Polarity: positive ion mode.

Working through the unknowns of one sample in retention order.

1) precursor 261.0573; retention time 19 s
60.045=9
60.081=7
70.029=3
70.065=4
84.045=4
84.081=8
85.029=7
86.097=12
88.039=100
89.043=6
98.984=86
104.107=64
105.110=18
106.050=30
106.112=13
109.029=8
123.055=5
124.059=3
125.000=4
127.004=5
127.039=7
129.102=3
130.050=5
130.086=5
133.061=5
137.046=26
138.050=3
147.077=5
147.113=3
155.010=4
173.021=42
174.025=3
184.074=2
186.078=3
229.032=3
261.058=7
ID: Low-mass fragments fit 109.029 C6H5O2+, 85.029 C4H5O2+, 60.081 C3H10N+, 60.045 C2H6NO+.

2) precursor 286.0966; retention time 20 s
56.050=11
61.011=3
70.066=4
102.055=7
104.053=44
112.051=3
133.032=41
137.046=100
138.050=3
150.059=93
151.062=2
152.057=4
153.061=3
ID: Formula candidates: C10H16N5O3S+ 0.62. Top candidate: [M+H]+ of C10H15N5O3S. Assuming C10H16N5O3S+: fragments: 152.057 C5H6N5O+, 150.059 C5H12NO2S+, 137.046 C5H5N4O+, 133.032 C5H9O2S+, 104.053 C4H10NS+, 102.055 C4H8NO2+, 56.050 C3H6N+.

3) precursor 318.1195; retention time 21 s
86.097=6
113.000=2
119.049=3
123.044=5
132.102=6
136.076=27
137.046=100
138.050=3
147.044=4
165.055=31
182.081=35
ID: Formula candidates: C14H16N5O4+ 0.60; C14H24NO3S2+ 0.38. Top candidate: [M+H]+ of C14H15N5O4. Assuming C14H16N5O4+: fragments: 182.081 C9H12NO3+, 165.055 C9H9O3+, 137.046 C5H5N4O+, 136.076 C8H10NO+, 123.044 C7H7O2+.

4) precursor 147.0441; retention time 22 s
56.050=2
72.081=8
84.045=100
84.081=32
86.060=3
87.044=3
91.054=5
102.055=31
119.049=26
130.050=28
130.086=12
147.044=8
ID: Mass differences fit CO to 119.049. Low-mass fragments fit 84.081 C5H10N+, 84.045 C4H6NO+, 72.081 C4H10N+. Commonly read as 84.081 (lysine or pipecolate immonium), 84.045 (glutamate or glutamine fragment), though other structures fit.

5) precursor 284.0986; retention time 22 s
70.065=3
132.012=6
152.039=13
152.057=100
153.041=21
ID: Likely formula C10H13N5O5 ([M+H]+, ion C10H14N5O5+).
Fragment ions: 153.041: C5H5N4O2+; 152.057: C5H6N5O+
Possible structures for C10H13N5O5 [M+H]+ (probability): 16% Crotonoside, Nc1nc(O)nc2c1ncn2C1OC(CO)C(O)C1O; 7% Guanosine, Nc1nc2c(ncn2C2OC(CO)C(O)C2O)c(=O)[nH]1; 6% 7-beta-Ribofuranosylguanine, Nc1nc2ncn(C3OC(CO)C(O)C3O)c2c(=O)[nH]1; 71% not listed

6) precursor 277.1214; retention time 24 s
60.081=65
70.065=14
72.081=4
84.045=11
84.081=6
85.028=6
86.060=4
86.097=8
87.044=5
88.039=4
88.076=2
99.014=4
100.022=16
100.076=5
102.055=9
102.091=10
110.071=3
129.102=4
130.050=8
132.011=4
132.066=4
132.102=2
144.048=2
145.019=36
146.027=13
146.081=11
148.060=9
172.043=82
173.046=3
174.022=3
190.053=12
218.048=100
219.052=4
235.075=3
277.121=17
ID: Formula candidates: C11H21N2O4S+ 0.71. Top candidate: [M+H]+ of C11H20N2O4S. Assuming C11H21N2O4S+: fragments: 218.048 C8H12NO4S+, 190.053 C7H12NO3S+, 172.043 C7H10NO2S+, 148.060 C5H10NO4+, 146.081 C6H12NO3+, 146.027 C5H8NO2S+, 132.066 C5H10NO3+, 130.050 C5H8NO3+, 102.091 C5H12NO+, 102.055 C4H8NO2+, 100.076 C5H10NO+, 100.022 C4H6NS+, 87.044 C4H7O2+, 86.097 C5H12N+, 85.028 C4H5O2+, 84.081 C5H10N+, 84.045 C4H6NO+, 72.081 C4H10N+, 70.065 C4H8N+, 60.081 C3H10N+. Mass differences fit C3H9N to 218.048.

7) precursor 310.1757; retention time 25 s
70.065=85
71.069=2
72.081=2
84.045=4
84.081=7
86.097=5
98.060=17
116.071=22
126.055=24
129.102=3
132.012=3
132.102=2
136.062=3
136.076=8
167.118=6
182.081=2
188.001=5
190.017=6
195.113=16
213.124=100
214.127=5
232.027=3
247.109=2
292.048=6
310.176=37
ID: Likely Pro-Pro-Pro, O=C(O)C1CCCN1C(=O)C1CCCN1C(=O)C1CCCN1 or a close isomer (C15H23N3O4, [M+H]+). Likely class: Polypeptides.
Fragment ions: 310.176: C15H24N3O4+ (precursor); 213.124: C10H17N2O3+ (C5H7NO lost); 195.113: C10H15N2O2+; 167.118: C9H15N2O+; 136.076: C8H10NO+; 126.055: C6H8NO2+; 116.071: C5H10NO2+; 98.060: C5H8NO+; 86.097: C5H12N+; 84.081: C5H10N+; 70.065: C4H8N+
Possible structures for C15H23N3O4 [M+H]+ (probability): 72% Pro-Pro-Pro, O=C(O)C1CCCN1C(=O)C1CCCN1C(=O)C1CCCN1; 28% not listed

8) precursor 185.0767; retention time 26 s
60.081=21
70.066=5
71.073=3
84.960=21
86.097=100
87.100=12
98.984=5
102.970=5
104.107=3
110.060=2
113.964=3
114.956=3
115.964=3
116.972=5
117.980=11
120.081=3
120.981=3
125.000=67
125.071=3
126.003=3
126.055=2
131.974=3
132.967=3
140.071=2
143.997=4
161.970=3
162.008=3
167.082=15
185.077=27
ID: C5H15NO4P, seen as [M]+; assigned to Phosphocholine, C[N+](C)(C)CCOP(=O)([O-])O. What was isolated is the M+1 isotope of that ion.

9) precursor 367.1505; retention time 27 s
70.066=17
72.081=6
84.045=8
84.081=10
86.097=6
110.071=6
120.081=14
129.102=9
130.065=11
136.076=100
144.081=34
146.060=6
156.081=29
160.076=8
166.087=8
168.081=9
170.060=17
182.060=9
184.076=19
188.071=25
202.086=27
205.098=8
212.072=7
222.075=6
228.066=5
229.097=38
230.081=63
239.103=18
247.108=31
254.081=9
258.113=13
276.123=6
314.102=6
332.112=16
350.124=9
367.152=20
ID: Likely formula C17H22N2O7 ([M+H]+, ion C17H23N2O7+).
Fragment ions: 367.152: C17H23N2O7+ (precursor); 350.124: C17H20NO7+ (NH3 lost); 332.112: C17H18NO6+ (H2O + NH3 lost); 314.102: C17H16NO5+ (2 H2O + NH3 lost); 276.123: C15H18NO4+ (C2H5NO3 lost); 258.113: C15H16NO3+; 254.081: C15H12NO3+; 247.108: C13H15N2O3+; 239.103: C11H15N2O4+; 230.081: C13H12NO3+; 229.097: C13H13N2O2+; 205.098: C11H13N2O2+; 202.086: C12H12NO2+; 188.071: C11H10NO2+; 184.076: C12H10NO+; 182.060: C12H8NO+; 170.060: C11H8NO+; 168.081: C12H10N+; 166.087: C9H12NO2+; 160.076: C10H10NO+; 156.081: C11H10N+; 146.060: C9H8NO+; 144.081: C10H10N+; 136.076: C8H10NO+; 130.065: C9H8N+; 129.102: C6H13N2O+; 120.081: C8H10N+; 86.097: C5H12N+; 84.081: C5H10N+; 84.045: C4H6NO+; 72.081: C4H10N+; 70.066: C4H8N+
Possible structures for C17H22N2O7 [M+H]+ (probability): 28% Tryptophan 2-C-mannoside, NC(Cc1c(C2OC(CO)C(O)C(O)C2O)[nH]c2ccccc12)C(=O)O; 7% 1-beta-D-Glucopyranosyl-L-tryptophan, NC(Cc1cn(C2OC(CO)C(O)C(O)C2O)c2ccccc12)C(=O)O; 65% not listed

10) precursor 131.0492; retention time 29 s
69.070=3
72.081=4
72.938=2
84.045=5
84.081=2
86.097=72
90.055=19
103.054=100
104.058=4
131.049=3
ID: Mass differences fit CO to 103.054. Low-mass fragments fit 103.054 C8H7+.

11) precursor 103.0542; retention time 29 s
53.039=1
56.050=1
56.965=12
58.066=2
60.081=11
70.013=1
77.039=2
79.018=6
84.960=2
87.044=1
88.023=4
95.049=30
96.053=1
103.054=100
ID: Tentative composition C8H7+. May be an in-source fragment.

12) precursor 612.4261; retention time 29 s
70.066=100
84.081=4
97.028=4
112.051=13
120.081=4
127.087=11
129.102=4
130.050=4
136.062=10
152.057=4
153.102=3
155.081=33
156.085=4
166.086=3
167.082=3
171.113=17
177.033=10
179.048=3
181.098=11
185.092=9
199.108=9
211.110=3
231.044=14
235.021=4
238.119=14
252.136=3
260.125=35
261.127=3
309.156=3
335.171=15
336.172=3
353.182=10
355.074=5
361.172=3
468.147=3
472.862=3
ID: Low-mass fragments fit 171.113 C8H15N2O2+, 155.081 C7H11N2O2+, 136.062 C5H6N5+, 127.087 C6H11N2O+, 112.051 C4H6N3O+, 70.066 C4H8N+. Commonly read as 70.066 (proline immonium), though other structures fit.

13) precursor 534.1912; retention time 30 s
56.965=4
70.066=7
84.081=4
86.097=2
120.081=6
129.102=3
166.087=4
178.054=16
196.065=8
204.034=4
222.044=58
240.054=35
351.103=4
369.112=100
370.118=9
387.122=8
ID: Low-mass fragments fit 120.081 C8H10N+, 70.066 C4H8N+.

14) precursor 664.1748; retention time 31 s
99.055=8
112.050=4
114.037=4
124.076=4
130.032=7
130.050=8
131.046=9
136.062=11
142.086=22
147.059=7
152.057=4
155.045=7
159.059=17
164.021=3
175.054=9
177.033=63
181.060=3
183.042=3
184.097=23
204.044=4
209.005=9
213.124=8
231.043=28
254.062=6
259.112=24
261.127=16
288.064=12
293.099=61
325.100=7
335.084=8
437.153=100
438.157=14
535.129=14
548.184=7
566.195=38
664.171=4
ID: Formula candidates: C36H30N3O8S+ 0.10. Low-mass fragments fit 155.045 C6H7N2O3+, 142.086 C7H12NO2+, 136.062 C5H6N5+, 130.050 C5H8NO3+, 99.055 C4H7N2O+.

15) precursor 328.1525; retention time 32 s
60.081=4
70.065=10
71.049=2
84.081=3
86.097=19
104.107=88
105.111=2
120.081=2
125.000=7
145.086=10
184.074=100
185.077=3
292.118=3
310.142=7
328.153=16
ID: A weak lead: LPC 4:0, C12H26NO7P, [M+H]+.
Fragment ions: 328.153: C12H27NO7P+ (precursor); 310.142: C12H25NO6P+ (H2O lost); 184.074: C5H15NO4P+; 145.086: C7H13O3+; 125.000: C2H6O4P+; 104.107: C5H14NO+; 86.097: C5H12N+; 70.065: C4H8N+; 60.081: C3H10N+

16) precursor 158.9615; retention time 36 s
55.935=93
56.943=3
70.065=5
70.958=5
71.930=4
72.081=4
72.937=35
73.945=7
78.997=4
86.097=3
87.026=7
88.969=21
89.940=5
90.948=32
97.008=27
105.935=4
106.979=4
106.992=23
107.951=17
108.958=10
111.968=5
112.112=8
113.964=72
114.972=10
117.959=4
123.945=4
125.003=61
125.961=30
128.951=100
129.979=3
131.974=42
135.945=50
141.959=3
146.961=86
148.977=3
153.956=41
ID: Likely inorganic or metal-containing ion.
